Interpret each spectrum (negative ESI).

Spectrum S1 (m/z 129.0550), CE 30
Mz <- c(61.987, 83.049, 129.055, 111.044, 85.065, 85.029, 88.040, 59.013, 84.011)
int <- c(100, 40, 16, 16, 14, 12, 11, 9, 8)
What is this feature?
Ion formula probably C6H9O3-. The spectrum may be mixed. Retention 2.2 min.

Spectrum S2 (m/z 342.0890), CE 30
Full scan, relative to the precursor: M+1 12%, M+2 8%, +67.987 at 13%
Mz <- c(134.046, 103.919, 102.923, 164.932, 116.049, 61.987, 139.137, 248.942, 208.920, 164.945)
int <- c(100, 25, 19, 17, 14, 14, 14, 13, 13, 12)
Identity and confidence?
Unknown. Retention 2.0 min.

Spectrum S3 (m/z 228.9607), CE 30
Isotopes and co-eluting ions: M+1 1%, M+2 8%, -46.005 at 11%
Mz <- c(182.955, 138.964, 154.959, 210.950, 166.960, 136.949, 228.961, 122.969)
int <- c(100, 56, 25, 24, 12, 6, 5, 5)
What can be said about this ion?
Reads as inorganic or metal-containing ion. Retention 2.1 min.

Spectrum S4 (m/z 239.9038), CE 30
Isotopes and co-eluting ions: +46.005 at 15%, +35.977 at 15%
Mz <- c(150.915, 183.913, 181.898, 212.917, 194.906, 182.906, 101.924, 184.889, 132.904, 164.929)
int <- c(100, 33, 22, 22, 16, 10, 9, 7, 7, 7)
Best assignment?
Reads as inorganic or metal-containing ion. Retention 2.2 min.

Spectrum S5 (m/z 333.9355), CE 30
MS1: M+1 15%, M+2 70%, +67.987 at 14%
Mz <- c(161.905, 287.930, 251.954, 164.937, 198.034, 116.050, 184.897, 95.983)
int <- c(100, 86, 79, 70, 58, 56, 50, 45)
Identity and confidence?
Reads as inorganic or metal-containing ion. Retention 2.0 min.

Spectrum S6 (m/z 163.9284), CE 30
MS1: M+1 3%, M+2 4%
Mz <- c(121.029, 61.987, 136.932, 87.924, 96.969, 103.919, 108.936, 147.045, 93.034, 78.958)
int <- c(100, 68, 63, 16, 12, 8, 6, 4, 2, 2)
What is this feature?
Reads as inorganic or metal-containing ion. Retention 2.4 min.

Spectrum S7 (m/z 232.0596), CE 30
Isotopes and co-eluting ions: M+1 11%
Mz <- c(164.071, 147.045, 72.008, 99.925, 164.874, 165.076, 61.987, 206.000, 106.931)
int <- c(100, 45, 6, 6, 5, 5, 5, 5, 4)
assignment <- c("C9H10NO2- (CHNaO2 lost)", "C9H7O2- (CH4NNaO2 lost)", "C2H2NO2-", NA, NA, NA, NA, NA, NA)
Identity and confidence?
[M-H+HCOONa]- of C9H11NO2, probably Phenylalanine, NC(Cc1ccccc1)C(=O)O. This ion alone may not settle the call. Retention 1.8 min.

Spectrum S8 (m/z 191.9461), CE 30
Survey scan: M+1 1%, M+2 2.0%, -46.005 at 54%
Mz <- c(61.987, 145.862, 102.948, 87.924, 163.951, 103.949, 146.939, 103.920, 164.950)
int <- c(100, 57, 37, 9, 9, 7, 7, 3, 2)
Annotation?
Reads as inorganic or metal-containing ion. Retention 2.5 min.

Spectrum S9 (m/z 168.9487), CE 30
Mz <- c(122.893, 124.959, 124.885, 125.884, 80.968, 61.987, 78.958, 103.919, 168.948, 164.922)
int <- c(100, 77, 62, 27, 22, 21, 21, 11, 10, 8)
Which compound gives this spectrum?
Reads as inorganic or metal-containing ion. The spectrum may be mixed. Retention 1.6 min.

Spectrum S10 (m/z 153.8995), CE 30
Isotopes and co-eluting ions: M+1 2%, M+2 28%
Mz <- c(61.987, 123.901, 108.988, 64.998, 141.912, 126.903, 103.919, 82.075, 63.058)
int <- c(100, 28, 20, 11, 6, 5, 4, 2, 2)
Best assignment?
Reads as inorganic or metal-containing ion. Retention 2.7 min.

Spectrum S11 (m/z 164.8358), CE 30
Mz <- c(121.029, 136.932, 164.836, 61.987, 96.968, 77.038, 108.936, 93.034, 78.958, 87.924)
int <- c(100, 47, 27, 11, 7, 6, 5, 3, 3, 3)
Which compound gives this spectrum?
Reads as inorganic or metal-containing ion. The spectrum may be mixed. Retention 2.4 min.

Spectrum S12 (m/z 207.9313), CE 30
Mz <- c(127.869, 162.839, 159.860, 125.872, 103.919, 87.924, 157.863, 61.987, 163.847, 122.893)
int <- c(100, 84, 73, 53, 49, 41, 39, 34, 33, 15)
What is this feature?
Reads as inorganic or metal-containing ion. The spectrum may be mixed. Retention 1.6 min.

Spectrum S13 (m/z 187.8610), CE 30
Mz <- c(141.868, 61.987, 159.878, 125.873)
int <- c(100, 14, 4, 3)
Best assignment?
Reads as inorganic or metal-containing ion. Retention 1.7 min.

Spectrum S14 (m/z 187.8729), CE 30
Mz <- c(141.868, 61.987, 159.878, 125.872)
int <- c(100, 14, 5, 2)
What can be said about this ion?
Reads as inorganic or metal-containing ion. The spectrum may be mixed. Retention 1.8 min.

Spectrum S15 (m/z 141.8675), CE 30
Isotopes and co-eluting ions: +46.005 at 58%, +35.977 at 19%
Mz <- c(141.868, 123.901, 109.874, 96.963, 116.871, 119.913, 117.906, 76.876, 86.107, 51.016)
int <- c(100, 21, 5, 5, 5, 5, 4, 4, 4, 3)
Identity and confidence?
Reads as inorganic or metal-containing ion. Retention 1.6 min.

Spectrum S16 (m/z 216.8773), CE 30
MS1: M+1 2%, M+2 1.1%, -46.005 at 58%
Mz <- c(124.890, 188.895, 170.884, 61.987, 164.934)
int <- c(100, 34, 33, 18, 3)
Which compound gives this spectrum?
Reads as inorganic or metal-containing ion. Retention 2.1 min.

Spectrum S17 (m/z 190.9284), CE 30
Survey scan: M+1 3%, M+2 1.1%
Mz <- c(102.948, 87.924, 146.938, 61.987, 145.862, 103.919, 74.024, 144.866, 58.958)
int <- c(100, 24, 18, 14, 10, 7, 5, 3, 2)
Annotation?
Reads as inorganic or metal-containing ion. Retention 2.6 min.

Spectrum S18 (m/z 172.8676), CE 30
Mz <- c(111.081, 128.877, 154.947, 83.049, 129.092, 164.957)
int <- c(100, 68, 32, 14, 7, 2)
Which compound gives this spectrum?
Reads as inorganic or metal-containing ion. A better scan would help confirm this. The spectrum may be mixed. Retention 2.7 min.

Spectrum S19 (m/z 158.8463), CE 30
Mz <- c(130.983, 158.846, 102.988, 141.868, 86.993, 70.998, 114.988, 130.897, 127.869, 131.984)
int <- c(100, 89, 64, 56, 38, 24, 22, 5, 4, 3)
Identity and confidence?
Reads as inorganic or metal-containing ion. The spectrum may be mixed. Retention 1.6 min.

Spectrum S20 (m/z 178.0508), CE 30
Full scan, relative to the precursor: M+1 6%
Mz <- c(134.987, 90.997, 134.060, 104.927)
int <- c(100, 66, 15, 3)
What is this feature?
C9H8NO3-; most likely C9H9NO3 as [M-H]-. No structure assigned. Much of the strong signal is not assigned to this ion. Retention 2.4 min.

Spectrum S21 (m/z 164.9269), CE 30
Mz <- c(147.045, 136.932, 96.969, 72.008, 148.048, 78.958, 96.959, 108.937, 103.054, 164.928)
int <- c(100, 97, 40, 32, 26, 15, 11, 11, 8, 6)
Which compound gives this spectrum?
Reads as inorganic or metal-containing ion. A better scan would help confirm this. The spectrum may be mixed. Retention 1.8 min.

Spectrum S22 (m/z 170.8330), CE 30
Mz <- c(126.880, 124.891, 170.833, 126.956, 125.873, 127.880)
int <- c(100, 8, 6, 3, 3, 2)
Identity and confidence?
Reads as inorganic or metal-containing ion. The spectrum may be mixed. Retention 1.8 min.

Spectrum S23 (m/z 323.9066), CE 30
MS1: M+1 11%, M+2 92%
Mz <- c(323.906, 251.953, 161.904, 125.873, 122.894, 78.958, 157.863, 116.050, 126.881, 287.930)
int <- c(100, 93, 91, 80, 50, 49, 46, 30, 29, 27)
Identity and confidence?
Reads as inorganic or metal-containing ion. Retention 2.0 min.

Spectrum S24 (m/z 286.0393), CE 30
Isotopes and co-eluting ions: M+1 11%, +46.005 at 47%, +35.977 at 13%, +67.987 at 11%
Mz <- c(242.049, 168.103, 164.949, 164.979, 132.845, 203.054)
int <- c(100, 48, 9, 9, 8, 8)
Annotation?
Mass differences fit CO2 to 242.049. Retention 2.5 min.

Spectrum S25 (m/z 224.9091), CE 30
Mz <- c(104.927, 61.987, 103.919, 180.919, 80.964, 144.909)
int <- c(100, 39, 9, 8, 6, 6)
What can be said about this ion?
Reads as inorganic or metal-containing ion. Retention 2.7 min.

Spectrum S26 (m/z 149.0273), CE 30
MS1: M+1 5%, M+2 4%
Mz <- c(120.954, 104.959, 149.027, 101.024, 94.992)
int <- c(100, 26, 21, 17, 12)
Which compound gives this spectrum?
Reads as inorganic or metal-containing ion. Retention 2.2 min.

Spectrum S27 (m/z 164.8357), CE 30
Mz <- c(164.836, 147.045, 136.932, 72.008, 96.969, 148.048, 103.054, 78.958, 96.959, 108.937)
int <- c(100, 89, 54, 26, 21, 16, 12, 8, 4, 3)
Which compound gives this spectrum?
Reads as inorganic or metal-containing ion. The spectrum may be mixed. Retention 1.8 min.

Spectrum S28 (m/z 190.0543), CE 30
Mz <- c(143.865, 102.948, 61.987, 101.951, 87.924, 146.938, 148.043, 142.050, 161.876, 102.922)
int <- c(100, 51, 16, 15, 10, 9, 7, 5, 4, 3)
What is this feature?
Composition C7H12NO3S-; not identified further. Much of the strong signal is not assigned to this ion. The spectrum may be mixed. Retention 2.2 min.

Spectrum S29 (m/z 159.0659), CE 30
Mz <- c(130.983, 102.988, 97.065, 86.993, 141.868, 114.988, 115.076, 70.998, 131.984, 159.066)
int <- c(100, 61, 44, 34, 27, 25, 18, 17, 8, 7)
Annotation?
Ion formula probably C7H11O4-. This spectrum alone may not be enough to confirm it. Much of the strong signal is not assigned to this ion. The spectrum may be mixed. Retention 2.4 min.

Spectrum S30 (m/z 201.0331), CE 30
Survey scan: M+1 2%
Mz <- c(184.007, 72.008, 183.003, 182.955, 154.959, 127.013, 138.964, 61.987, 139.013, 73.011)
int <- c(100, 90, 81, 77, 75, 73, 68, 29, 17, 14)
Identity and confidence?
No annotation. Retention 2.0 min.

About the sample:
Organism or sample type: Homo sapiens
MS platform: Thermo Q Exactive Orbitrap
Preparation in this study: Cells detached with trypsin, extracted in 80% methanol, sonicated 30 min at 4 C, kept at -20 C for 1 h; supernatant analysed by reversed-phase UHPLC (HSS T3) ESI-MS/MS on Q Exactive, positive and negative mode.
Sample: method: negative mode, reversed phase; strain: T24 bladder cancer cell line; time: 24 h; material: cultured cells; treatment: normoxia (control)
Data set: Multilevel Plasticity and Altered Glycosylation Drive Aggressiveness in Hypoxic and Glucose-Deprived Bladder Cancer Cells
